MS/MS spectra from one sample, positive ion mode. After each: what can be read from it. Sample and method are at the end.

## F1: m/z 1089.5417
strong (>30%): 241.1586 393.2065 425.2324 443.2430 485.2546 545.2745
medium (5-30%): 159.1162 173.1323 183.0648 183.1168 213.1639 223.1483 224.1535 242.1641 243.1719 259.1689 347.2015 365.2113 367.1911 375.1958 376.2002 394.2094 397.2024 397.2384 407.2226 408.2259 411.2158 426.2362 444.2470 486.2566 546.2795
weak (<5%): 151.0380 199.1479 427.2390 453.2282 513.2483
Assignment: Low-mass fragments fit 173.1323 C13H17+, 159.1162 C12H15+. It comes off at 270 s.

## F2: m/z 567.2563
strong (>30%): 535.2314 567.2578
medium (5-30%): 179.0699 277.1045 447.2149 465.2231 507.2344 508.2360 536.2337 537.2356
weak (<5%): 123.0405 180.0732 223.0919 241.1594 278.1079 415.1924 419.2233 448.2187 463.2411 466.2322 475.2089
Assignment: Best ion formula, uncertain: C30H40NaO9+. Estimated probability 0.61. It comes off at 270 s.

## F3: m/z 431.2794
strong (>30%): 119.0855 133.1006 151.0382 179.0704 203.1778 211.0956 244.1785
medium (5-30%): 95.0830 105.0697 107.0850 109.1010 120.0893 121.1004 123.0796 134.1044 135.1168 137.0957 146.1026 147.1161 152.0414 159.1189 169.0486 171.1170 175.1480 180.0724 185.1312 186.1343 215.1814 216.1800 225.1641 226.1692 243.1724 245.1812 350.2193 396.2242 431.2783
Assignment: Main product ions: 211.0956 C11H15O4+, 179.0704 C10H11O3+. Best ion formula, uncertain: C26H39O5+. Estimated probability 0.79. It comes off at 277 s.

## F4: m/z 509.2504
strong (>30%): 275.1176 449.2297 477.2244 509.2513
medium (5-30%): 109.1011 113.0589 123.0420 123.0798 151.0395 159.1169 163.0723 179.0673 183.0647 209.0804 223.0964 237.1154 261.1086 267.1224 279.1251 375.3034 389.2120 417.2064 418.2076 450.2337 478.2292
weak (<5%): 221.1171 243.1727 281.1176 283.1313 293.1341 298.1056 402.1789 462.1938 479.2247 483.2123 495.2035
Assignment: Assigned ions: 477.2244 C27H34NaO6+, 417.2064 C27H29O4+, 261.1086 C13H18NaO4+, 209.0804 C11H13O4+. Best ion formula, uncertain: C28H38NaO7+. Estimated probability 0.83. It comes off at 280 s.

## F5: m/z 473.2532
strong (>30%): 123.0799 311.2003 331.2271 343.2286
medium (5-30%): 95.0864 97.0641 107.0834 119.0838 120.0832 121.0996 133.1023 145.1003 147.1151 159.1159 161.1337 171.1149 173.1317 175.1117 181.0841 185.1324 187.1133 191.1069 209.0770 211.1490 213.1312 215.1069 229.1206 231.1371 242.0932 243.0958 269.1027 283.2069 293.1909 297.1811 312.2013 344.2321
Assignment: Fragments: 331.2271 C21H31O3+, 311.2003 C21H27O2+, 159.1159 C12H15+, 97.0641 C6H9O+. Best ion formula, uncertain: C27H37O7+. It comes off at 281 s.

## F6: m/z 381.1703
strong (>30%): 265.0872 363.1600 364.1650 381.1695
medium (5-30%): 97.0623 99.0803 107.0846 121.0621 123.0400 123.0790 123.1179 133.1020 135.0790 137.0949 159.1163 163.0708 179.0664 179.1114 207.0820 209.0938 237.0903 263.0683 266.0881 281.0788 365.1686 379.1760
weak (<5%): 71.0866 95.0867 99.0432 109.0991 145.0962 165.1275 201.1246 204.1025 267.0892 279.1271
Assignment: Losses from the precursor: H2O to 363.1600. Low-mass fragments fit 159.1163 C12H15+, 107.0846 C8H11+, 99.0803 C6H11O+. It comes off at 292 s.

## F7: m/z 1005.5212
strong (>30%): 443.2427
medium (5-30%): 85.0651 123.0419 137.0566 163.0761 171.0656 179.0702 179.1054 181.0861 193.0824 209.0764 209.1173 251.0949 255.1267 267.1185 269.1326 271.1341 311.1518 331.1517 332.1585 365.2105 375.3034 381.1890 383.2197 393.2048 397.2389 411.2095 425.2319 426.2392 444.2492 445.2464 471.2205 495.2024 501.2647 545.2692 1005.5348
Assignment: Low-mass fragments fit 85.0651 C5H9O+. It comes off at 292 s.

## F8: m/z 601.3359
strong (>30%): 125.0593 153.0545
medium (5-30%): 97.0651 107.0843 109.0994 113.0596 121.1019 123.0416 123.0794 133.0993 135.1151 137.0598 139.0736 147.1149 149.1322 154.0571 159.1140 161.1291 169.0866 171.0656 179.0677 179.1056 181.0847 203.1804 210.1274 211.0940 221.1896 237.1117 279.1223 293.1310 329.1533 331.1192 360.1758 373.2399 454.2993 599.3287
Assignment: Low-mass fragments fit 153.0545 C8H9O3+, 149.1322 C11H17+, 97.0651 C6H9O+. It comes off at 296 s.

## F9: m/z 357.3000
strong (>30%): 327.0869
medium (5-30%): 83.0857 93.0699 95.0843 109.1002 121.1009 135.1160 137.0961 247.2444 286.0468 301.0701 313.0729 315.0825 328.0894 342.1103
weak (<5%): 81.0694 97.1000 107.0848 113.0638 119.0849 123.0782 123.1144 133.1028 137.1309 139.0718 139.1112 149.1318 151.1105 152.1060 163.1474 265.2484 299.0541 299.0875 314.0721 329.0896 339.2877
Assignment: Main product ions: 137.0961 C9H13O+, 135.1160 C10H15+, 121.1009 C9H13+, 109.1002 C8H13+, 93.0699 C7H9+, 83.0857 C6H11+. Ion formula C21H41O4+; adduct and structure open. Much of the strong signal is not assigned to this ion. It comes off at 298 s.

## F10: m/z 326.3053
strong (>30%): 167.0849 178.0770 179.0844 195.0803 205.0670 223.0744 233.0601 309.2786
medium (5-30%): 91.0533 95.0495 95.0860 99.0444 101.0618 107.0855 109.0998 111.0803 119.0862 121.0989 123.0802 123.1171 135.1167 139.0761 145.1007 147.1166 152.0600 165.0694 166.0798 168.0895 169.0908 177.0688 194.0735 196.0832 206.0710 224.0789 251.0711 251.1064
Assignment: Best ion formula, uncertain: C20H40NO2+. Much of the strong signal is not assigned to this ion. It comes off at 304 s.

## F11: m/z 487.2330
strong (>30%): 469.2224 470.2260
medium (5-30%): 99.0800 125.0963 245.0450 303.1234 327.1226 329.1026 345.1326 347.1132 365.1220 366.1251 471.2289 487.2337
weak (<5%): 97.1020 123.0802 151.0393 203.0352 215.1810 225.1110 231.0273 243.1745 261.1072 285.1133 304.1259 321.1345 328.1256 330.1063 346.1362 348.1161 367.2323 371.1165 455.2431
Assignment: Losses from the precursor: H2O to 469.2224. Low-mass fragments fit 125.0963 C8H13O+. It comes off at 306 s.

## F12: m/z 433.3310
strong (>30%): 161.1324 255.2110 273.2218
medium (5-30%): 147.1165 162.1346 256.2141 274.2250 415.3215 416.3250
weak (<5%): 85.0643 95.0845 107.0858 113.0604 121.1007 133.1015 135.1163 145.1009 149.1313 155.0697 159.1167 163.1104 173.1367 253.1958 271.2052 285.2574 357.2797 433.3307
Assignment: Assigned ions: 273.2218 C19H29O+, 255.2110 C19H27+, 161.1324 C12H17+. Tentatively Barbourgenin, CC1C2C(CC3C4CCC5CC(O)CCC5(C)C4CCC32C)OC12CCC(CO)CO2 or a related isomer (C27H44O4, [M+H]+). Estimated probability 0.50. It comes off at 307 s.

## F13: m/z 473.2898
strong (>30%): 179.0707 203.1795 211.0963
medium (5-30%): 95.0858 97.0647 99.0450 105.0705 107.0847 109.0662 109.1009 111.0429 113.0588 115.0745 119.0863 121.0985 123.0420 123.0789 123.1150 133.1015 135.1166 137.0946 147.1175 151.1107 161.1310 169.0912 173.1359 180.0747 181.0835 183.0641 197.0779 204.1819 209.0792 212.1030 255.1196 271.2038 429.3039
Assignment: Peaks explained: 211.0963 C11H15O4+, 203.1795 C15H23+, 179.0707 C10H11O3+. Best ion formula, uncertain: C28H41O6+. Estimated probability 0.86. It comes off at 311 s.

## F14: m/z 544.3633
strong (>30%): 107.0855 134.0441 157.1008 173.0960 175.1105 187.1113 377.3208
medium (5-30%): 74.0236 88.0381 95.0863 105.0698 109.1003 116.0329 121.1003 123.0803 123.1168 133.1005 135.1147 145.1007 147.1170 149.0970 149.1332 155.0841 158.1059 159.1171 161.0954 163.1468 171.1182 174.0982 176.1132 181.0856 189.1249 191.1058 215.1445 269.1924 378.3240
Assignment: Fragments: 175.1105 C12H15O+, 173.0960 C12H13O+, 157.1008 C12H13+, 134.0441 C4H8NO4+. Best ion formula, uncertain: C32H50NO6+. Estimated probability 0.59. It comes off at 314 s.

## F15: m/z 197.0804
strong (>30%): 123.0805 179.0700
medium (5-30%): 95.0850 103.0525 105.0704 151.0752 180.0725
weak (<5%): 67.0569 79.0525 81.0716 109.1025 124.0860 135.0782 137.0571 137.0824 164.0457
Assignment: Main product ions: 179.0700 C10H11O3+, 151.0752 C9H11O2+, 105.0704 C8H9+, 95.0850 C7H11+. Ion C10H13O4+, likely [M+H]+ of C10H12O4; structure open. Estimated probability 0.89. It comes off at 328 s.

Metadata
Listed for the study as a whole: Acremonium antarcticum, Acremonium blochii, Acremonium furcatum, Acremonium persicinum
Mass spectrometer: impact HD
Preparation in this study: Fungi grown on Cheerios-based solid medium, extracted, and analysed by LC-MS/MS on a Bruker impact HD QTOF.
Run details: medium: Cheerios-based medium; material: fungal culture extract
Data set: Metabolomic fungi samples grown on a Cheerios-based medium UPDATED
Tags: Metabolomic, fungi, Microbes, Cheerios
Repository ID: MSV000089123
